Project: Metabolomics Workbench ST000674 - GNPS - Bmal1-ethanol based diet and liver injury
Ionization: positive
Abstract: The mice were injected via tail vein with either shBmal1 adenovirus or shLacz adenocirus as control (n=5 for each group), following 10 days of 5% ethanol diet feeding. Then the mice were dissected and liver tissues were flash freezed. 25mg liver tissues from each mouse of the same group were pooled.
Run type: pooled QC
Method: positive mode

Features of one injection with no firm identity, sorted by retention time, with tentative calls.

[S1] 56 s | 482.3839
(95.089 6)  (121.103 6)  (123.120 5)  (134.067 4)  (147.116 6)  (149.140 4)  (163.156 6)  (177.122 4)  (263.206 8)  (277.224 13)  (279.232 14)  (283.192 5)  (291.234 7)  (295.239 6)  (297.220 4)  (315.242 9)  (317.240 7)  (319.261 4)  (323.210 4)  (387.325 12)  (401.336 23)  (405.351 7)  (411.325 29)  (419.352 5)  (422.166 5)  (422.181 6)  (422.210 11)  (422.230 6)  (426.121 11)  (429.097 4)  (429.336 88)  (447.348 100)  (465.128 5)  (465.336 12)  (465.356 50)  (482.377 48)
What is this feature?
C28H52NO5+; most likely C28H48O5 as [M+NH4]+. No structure assigned. (p = 0.80).
Peaks: m/z 147.116 C11H15+; m/z 279.232 C18H31O2+; m/z 283.192 C16H27O4+; m/z 387.325 C26H43O2+ (loss of C2H9NO3); m/z 411.325 C28H43O2+ (loss of H9NO3); m/z 419.352 C27H47O3+ (loss of CH5NO2); m/z 429.336 C28H45O3+ (loss of 2 H2O + NH3); m/z 447.348 C28H47O4+ (loss of H2O + NH3); m/z 465.356 C28H49O5+ (loss of NH3)

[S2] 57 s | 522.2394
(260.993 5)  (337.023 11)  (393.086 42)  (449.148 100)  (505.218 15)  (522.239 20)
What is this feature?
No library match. Ranked ion formulas (unconfirmed): C23H40NO10S+ (82% of fragment height).

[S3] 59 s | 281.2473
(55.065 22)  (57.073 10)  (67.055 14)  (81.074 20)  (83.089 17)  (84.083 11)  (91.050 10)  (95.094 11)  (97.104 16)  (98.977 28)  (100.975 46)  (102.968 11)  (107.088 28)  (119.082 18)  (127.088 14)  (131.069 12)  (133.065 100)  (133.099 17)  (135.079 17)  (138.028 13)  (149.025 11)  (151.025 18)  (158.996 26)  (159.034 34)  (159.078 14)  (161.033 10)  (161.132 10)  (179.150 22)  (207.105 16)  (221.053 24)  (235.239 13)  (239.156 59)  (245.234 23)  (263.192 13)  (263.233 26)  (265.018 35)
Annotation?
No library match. Formula: undetermined. Fragments with one fitting formula: 67.055 C5H7+.

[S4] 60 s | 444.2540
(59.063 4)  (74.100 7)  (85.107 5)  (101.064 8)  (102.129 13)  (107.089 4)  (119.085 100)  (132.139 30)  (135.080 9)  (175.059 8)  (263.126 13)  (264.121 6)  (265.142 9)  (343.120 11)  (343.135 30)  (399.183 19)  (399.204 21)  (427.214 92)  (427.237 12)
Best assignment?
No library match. Formula: undetermined. Fragments with one fitting formula: 132.139 C7H18NO+, 119.085 C9H11+, 102.129 C6H16N+.

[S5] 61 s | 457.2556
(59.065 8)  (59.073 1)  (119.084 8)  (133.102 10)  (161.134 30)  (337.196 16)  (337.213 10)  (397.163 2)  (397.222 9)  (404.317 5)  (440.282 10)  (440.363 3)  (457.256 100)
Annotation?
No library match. Formula: undetermined. Fragments with one fitting formula: 161.134 C12H17+, 133.102 C10H13+.

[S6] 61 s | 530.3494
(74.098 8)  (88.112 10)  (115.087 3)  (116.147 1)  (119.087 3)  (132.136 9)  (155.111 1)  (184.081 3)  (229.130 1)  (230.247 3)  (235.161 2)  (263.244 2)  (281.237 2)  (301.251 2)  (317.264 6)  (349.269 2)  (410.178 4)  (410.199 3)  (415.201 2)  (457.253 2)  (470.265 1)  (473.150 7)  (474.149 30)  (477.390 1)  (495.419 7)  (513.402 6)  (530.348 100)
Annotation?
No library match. Formula: undetermined. Fragments with one fitting formula: 119.087 C9H11+, 115.087 C5H11N2O+, 88.112 C5H14N+.

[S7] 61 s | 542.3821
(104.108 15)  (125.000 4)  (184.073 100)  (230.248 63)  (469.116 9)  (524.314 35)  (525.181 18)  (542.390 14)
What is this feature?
Ion formula probably C26H57NO8P+. (p = 0.86).
Peaks: m/z 125.000 C2H6O4P+; m/z 184.073 C5H15NO4P+; m/z 230.248 C14H32NO+
Ranked candidates for C26H57NO8P [M]+: CCCCCCCCCCCCCCCCOC(C)C(O)COC(O)(OCC[N+](C)(C)C)P(=O)(O)O, p=0.38; something else, p=0.62

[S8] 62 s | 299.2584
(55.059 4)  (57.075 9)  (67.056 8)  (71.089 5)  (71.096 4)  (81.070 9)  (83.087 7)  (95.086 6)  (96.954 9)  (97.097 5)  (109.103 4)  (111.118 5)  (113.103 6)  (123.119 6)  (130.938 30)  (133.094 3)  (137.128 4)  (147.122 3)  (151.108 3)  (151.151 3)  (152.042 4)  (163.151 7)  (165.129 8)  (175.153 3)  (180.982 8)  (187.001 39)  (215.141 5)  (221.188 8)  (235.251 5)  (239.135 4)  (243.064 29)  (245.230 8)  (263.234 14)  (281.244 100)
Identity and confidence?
The ion is C18H35O3+. A better scan would help confirm this.
